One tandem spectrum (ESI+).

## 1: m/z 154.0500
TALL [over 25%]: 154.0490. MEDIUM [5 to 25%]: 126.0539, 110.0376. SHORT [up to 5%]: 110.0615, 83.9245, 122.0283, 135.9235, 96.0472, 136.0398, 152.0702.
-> Ion C7H8NO3+, likely [M+H]+ of C7H7NO3; structure open. Retention 0.7 min.

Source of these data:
Source: Homo sapiens
Instrument: maXis
Study design: Fecal samples from American Gut Project participants, a subset chosen for high or low plant consumption.
Preparation in this study: Fecal samples extracted with ethanol; C18 reversed-phase UPLC on a Bruker maXis Impact, positive-mode LC-MS/MS.
Material: feces
Extract: ethanol
Method: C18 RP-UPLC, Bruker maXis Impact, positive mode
Study: AGP high/low plant consumption subset
